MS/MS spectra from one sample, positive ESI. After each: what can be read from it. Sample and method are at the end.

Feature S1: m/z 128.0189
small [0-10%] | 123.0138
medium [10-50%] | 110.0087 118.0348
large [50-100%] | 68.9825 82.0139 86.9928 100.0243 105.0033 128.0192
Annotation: Likely magnesium adduct ion: MgC3H6NO3+. Retention 0.2 min.

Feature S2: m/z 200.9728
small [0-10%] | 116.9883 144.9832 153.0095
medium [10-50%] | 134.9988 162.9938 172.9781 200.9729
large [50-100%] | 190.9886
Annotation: Likely calcium adduct ion: CaC8H3NO3+. Retention 0.2 min.

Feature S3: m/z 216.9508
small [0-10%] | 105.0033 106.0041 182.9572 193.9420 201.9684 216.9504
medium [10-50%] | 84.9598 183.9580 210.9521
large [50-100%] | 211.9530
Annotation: Reads as inorganic or metal-containing ion. Retention 0.2 min.

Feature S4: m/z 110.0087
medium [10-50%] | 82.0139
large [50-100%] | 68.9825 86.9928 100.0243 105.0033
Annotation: Likely magnesium adduct ion: MgC3H4NO2+. Retention 0.2 min.

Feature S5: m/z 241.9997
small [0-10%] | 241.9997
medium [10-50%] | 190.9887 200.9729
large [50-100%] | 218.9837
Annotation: Reads as inorganic or metal-containing ion. Retention 0.3 min.

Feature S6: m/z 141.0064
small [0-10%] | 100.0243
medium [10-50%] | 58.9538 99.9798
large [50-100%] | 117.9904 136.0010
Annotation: Likely magnesium adduct ion: MgC4H6N2Cl+. Retention 0.3 min.

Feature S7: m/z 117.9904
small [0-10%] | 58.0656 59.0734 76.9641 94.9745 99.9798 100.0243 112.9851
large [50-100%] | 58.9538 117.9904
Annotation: Likely magnesium adduct ion: MgC2H5NOCl+. Retention 0.3 min.

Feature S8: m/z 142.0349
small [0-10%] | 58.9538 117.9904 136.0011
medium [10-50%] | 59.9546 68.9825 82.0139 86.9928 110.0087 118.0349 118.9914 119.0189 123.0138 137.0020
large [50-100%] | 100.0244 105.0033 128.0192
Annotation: Likely magnesium adduct ion: MgC4H8NO3+. Retention 0.3 min.

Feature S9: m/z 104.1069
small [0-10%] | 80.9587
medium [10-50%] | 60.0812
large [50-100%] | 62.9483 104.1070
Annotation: The ion is C5H14NO+. Retention 0.3 min.

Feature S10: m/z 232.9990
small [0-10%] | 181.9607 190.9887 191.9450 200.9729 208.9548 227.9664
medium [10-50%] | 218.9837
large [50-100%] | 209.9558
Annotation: Reads as inorganic or metal-containing ion. Retention 0.3 min.

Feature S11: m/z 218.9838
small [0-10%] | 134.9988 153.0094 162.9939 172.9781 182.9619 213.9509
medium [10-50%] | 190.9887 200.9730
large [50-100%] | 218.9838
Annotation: Reads as inorganic or metal-containing ion. This scan alone may not settle the call. Retention 0.3 min.

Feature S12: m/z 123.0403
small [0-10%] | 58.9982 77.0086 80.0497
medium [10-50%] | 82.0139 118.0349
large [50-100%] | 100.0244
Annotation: Likely magnesium adduct ion: MgC4H7N2O+. Retention 0.4 min.

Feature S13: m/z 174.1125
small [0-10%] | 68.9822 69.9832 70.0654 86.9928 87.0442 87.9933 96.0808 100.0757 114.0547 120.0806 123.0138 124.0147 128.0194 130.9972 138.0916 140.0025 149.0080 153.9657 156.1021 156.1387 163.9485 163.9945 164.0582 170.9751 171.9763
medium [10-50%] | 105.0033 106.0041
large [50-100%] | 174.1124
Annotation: Neutral losses: H2O to 156.1021, 2 H2O to 138.0916, 3 H2O to 120.0806. C8H16NO3+; most likely C8H15NO3 as [M+H]+. No structure assigned. Retention 0.4 min.

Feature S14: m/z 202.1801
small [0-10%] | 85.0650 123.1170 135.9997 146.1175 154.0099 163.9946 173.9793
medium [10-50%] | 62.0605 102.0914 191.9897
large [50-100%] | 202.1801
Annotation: Fragments: 123.1170 C9H15+, 102.0914 C5H12NO+, 85.0650 C5H9O+, 62.0605 C2H8NO+. [M+H]+ of C11H23NO2, probably 4-Hydroxy-1-(2-hydroxyethyl)-2,2,6,6-tetramethylpiperidine, CC1(C)CC(O)CC(C)(C)N1CCO. Class: Piperidines. Retention 0.4 min.
Structure candidates for C11H23NO2 [M+H]+, most likely first: 74% 4-Hydroxy-1-(2-hydroxyethyl)-2,2,6,6-tetramethylpiperidine, CC1(C)CC(O)CC(C)(C)N1CCO; 4% 1-(2-hydroxyethyl)-2,2,5,6-tetramethylpiperidin-4-ol, CC1C(O)CC(C)(C)N(CCO)C1C; 4% 1-(2-hydroxyethyl)-2,2,5,5-tetramethylpiperidin-4-ol, CC1(C)CN(CCO)C(C)(C)CC1O; 18% not listed

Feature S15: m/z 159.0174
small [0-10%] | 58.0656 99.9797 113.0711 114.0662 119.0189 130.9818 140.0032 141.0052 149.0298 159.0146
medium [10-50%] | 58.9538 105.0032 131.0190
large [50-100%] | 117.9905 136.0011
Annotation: No confident formula. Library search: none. Retention 0.4 min.

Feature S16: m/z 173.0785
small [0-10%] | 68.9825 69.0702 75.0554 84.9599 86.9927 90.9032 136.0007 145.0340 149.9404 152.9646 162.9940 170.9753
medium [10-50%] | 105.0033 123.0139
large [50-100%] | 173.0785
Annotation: Ion formula probably C6H14NaO4+. This ion alone may not settle the call. Retention 0.4 min.

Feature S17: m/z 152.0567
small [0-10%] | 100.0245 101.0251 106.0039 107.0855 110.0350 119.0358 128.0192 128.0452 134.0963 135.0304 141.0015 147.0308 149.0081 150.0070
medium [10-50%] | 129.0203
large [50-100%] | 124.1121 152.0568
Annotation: The ion is C5H6N5O+. Retention 0.4 min.

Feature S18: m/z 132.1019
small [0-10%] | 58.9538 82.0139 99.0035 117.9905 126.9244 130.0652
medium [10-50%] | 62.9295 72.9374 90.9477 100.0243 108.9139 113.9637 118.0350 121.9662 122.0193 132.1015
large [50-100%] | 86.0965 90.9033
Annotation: Neutral losses: CH2O2 to 86.0965. C6H14NO2+; most likely C6H13NO2 as [M+H]+. No structure assigned. Some main peaks are unassigned, so the spectrum may be mixed. Retention 0.4 min.

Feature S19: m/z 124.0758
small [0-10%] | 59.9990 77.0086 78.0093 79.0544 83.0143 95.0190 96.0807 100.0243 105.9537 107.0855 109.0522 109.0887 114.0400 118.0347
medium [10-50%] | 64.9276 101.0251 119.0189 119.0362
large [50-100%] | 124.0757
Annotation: Fragment formulas: 96.0807 C6H10N+, 79.0544 C6H7+. Ion formula probably C7H10NO+. Retention 0.5 min.

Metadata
Source given for the study: environmental samples
MS platform: Q Exactive
Preparation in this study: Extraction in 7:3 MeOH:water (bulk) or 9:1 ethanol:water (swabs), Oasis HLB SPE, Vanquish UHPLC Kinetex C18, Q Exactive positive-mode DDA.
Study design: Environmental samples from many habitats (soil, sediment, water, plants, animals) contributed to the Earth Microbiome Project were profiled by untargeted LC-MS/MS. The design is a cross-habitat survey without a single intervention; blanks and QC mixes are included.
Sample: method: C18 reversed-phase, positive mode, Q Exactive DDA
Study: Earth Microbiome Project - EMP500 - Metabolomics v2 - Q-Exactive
